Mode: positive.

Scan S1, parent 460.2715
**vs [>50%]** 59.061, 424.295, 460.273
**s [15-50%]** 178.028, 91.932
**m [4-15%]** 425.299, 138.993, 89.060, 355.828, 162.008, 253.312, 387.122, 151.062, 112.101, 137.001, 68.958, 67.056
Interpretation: Precursor loses HCl to 424.295. By mass alone: 89.060 C4H9O2+, 59.061 C2H7N2+. tR 6.8 min.

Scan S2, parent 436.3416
**vs [>50%]** 149.023 [C8H5O3+]
**s [15-50%]** 71.086 [C5H11+], 89.060
**m [4-15%]** 167.034 [C8H7O4+], 59.061, 345.703, 91.934, 259.758, 261.153, 88.113, 303.811, 89.065, 73.029 [C3H5O2+]
Interpretation: C26H46NO4+; most likely C26H42O4 as [M+NH4]+. No structure assigned. Confidence 0.88. tR 6.9 min.
Chance of each structure for C26H42O4 [M+NH4]+: Dinonyl phthalate, CCCCCCCCCOC(=O)c1ccccc1C(=O)OCCCCCCCCC (11%); Octyl decyl phthalate, CCCCCCCCCCOC(=O)c1ccccc1C(=O)OCCCCCCCC (5%); 1-O-heptyl 2-O-undecyl benzene-1,2-dicarboxylate, CCCCCCCCCCCOC(=O)c1ccccc1C(=O)OCCCCCCC (4%); bis(2-ethylheptyl) benzene-1,2-dicarboxylate, CCCCCC(CC)COC(=O)c1ccccc1C(=O)OCC(CC)CCCCC (3%); other (77%)

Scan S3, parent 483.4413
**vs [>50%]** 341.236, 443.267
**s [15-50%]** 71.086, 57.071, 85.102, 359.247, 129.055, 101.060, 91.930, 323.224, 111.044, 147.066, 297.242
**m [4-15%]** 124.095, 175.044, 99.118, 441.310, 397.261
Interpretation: C30H59O4+; most likely C30H58O4 as [M+H]+. No structure assigned. Some main peaks are unassigned, so the spectrum may be mixed. tR 6.7 min.

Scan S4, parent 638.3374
**vs [>50%]** 621.311 [C33H51O7P2+], 223.052
**s [15-50%]** 509.186 [C25H35O7P2+], 279.115, 57.071 [C4H9+], 453.123 [C21H27O7P2+], 565.248 [C29H43O7P2+], 622.313, 241.062 [C11H14O4P+]
**m [4-15%]** 271.206 [C19H27O+], 215.143 [C15H19O+], 335.178, 147.117 [C11H15+], 159.081 [C11H11O+], 510.188, 397.060 [C17H19O7P2+], 297.126 [C15H22O4P+], 175.016 [C6H8O4P+], 83.050 [C5H7O+], 141.070 [C11H9+]
Interpretation: [M+NH4]+ of C33H50O7P2; best candidate, uncertain: CC(C)(C)c1ccc(OP2OCC3(CO2)COP(=O)(Oc2ccc(C(C)(C)C)cc2C(C)(C)C)OC3)c(C(C)(C)C)c1. Confidence 0.55. tR 6.7 min.
Chance of each structure for C33H50O7P2 [M+NH4]+: CC(C)(C)c1ccc(OP2OCC3(CO2)COP(=O)(Oc2ccc(C(C)(C)C)cc2C(C)(C)C)OC3)c(C(C)(C)C)c1 (55%); other (45%)

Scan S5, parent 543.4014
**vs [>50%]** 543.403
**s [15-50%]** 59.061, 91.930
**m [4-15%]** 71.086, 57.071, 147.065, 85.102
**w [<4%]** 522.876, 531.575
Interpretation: Tentative composition C32H56NaO5+. This ion alone may not settle the call. tR 6.8 min.

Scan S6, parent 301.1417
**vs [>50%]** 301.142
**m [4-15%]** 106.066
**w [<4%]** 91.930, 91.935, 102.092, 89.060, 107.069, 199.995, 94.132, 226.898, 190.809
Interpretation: By mass alone: 106.066 C7H8N+, 89.060 C4H9O2+. Commonly read as 89.060 (polyethylene glycol unit), though other structures fit. tR 7.0 min.

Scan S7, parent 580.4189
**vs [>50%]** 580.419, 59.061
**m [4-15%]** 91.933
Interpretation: The ion is C31H59NNaO7+. This ion alone may not settle the call. tR 6.7 min.

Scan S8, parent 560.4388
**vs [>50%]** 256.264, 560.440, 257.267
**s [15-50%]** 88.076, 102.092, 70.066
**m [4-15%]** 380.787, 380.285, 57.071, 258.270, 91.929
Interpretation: By mass alone: 88.076 C4H10NO+, 70.066 C4H8N+, 57.071 C4H9+. Commonly read as 70.066 (proline immonium), though other structures fit. tR 6.7 min.

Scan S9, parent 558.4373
**vs [>50%]** 256.264 [C16H34NO+], 558.438 [precursor]
**s [15-50%]** 88.076, 102.092
**m [4-15%]** 378.289 [C19H40NO6+], 70.066, 378.791, 257.267, 71.086 [C5H11+], 112.029, 57.071 [C4H9+]
Interpretation: The ion is C31H60NO7+. Class: Glycerolipids. A better scan would help confirm this. Confidence 0.97. tR 6.8 min.

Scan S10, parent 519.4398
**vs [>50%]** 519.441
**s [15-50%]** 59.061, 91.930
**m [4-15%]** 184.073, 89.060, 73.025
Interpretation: The ion is C31H60NaO4+. This ion alone may not settle the call. tR 6.9 min.

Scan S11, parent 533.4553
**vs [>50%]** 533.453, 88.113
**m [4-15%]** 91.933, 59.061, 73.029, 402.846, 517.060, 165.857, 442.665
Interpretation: The ion is C32H62NaO4+. This ion alone may not settle the call. tR 7.0 min.

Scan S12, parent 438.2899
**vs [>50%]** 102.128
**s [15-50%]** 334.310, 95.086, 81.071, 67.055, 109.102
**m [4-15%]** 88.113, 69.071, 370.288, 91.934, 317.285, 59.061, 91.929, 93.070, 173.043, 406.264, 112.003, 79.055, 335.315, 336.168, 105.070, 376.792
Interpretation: By mass alone: 112.003 C4H2NO3+, 109.102 C8H13+, 105.070 C8H9+, 102.128 C6H16N+, 95.086 C7H11+, 93.070 C7H9+, 88.113 C5H14N+, 81.071 C6H9+, 79.055 C6H7+, 69.071 C5H9+, 67.055 C5H7+, 59.061 C2H7N2+. tR 6.9 min.

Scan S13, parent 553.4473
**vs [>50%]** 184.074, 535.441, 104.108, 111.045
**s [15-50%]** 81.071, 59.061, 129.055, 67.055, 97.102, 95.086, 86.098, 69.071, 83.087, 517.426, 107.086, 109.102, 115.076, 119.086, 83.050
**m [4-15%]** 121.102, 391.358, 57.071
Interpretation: Precursor loses H2O to 535.441, 2 H2O to 517.426. By mass alone: 121.102 C9H13+, 119.086 C9H11+, 109.102 C8H13+, 107.086 C8H11+, 104.108 C5H14NO+, 97.102 C7H13+, 95.086 C7H11+, 86.098 C5H12N+, 83.087 C6H11+, 81.071 C6H9+, 69.071 C5H9+, 67.055 C5H7+, 59.061 C2H7N2+, 57.071 C4H9+. Commonly read as 104.108 (choline), though other structures fit. tR 6.7 min.

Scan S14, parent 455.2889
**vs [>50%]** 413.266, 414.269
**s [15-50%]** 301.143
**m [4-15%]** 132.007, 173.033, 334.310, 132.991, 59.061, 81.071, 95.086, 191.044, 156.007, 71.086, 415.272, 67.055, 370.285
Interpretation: By mass alone: 95.086 C7H11+, 81.071 C6H9+, 71.086 C5H11+, 67.055 C5H7+, 59.061 C2H7N2+. tR 6.9 min.

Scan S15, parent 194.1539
**vs [>50%]** 194.154 [precursor]
**m [4-15%]** 135.044, 135.117 [C10H15+], 159.117 [C12H15+], 58.066 [C3H8N+]
**w [<4%]** 177.127 [C12H17O+], 81.071 [C6H9+], 67.055 [C5H7+], 93.071 [C7H9+], 109.959, 91.934, 89.060, 117.070 [C9H9+], 136.048, 149.133 [C11H17+], 79.055 [C6H7+]
Interpretation: C12H20NO+; most likely C12H19NO as [M+H]+. No structure assigned. Confidence 0.72. tR 6.7 min.

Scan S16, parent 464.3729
**vs [>50%]** 74.097 [C4H12N+]
**s [15-50%]** 88.113 [C5H14N+], 59.061
**m [4-15%]** 57.071 [C4H9+]
Interpretation: Tentative composition C28H50NO4+. A better scan would help confirm this. Confidence 0.81. tR 6.8 min.

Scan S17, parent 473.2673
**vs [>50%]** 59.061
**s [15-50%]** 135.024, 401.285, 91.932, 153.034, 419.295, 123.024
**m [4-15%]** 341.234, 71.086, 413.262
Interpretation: By mass alone: 71.086 C5H11+, 59.061 C2H7N2+. Candidate ion formulas, none certain: C23H41N2O6S+ (score 0.09, explains 80%). tR 6.7 min.

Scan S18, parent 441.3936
**vs [>50%]** 59.061
**s [15-50%]** 71.086 [C5H11+], 111.045 [C6H7O2+], 101.060 [C5H9O2+], 147.065 [C6H11O4+], 129.055 [C6H9O3+], 57.071 [C4H9+]
**m [4-15%]** 85.102 [C6H13+], 81.071 [C6H9+], 87.045 [C4H7O2+], 95.087 [C7H11+], 91.932, 55.055 [C4H7+], 88.113, 311.258 [C19H35O3+], 232.085, 334.309, 306.968
Interpretation: C27H53O4+; most likely C27H52O4 as [M+H]+. No structure assigned. Confidence 0.89. tR 6.9 min.
Chance of each structure for C27H52O4 [M+H]+: CCCCCCCCCCCCCOC(=O)CCCCC(=O)OCCCCCCCC (in silico) (14%); other (86%)

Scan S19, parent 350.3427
**vs [>50%]** 350.342 [precursor]
**s [15-50%]** 112.076 [C6H10NO+], 59.061, 86.097 [C5H12N+], 69.071 [C5H9+]
**m [4-15%]** 91.931, 80.949, 216.101, 218.247, 113.061
**w [<4%]** 97.853, 107.103, 53.948
Interpretation: C23H44NO+; most likely C23H43NO as [M+H]+. No structure assigned. Confidence 0.85. tR 6.9 min.

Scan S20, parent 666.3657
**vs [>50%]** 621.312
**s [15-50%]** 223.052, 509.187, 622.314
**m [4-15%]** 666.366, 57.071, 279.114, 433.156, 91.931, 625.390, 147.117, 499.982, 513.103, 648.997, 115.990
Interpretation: Precursor loses C2H7N to 621.312. By mass alone: 57.071 C4H9+. tR 6.8 min.

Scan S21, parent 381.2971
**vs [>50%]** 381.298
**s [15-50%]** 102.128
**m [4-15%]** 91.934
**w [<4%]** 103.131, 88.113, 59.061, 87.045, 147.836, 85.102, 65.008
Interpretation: The ion is C21H42NaO4+. This ion alone may not settle the call. tR 6.9 min.

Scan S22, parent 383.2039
**vs [>50%]** 383.204 [precursor]
**s [15-50%]** 103.076 [C5H11O2+ (*C(=O)OCCCC)], 81.071 [C6H9+]
**m [4-15%]** 327.142 [C14H24NaO7+], 87.045 [C4H7O2+]
**w [<4%]** 59.061, 95.086 [C7H11+], 91.934, 107.050 [C7H7O+], 59.050 [C3H7O+], 247.242, 109.102 [C8H13+], 91.929, 157.101 [C12H13+], 107.086 [C8H11+], 335.355, 142.176, 89.061 [C4H9O2+], 62.910, 55.010
Interpretation: [M+Na]+ of C18H32O7, probably Tributyl citrate, CCCCOC(=O)CC(O)(CC(=O)OCCCC)C(=O)OCCCC. A better scan would help confirm this. Confidence 0.73. tR 6.9 min.
Chance of each structure for C18H32O7 [M+Na]+: Tributyl citrate, CCCCOC(=O)CC(O)(CC(=O)OCCCC)C(=O)OCCCC (73%); other (27%)

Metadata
Sample origin: Homo sapiens
Mass spectrometer: Q-Exactive
Preparation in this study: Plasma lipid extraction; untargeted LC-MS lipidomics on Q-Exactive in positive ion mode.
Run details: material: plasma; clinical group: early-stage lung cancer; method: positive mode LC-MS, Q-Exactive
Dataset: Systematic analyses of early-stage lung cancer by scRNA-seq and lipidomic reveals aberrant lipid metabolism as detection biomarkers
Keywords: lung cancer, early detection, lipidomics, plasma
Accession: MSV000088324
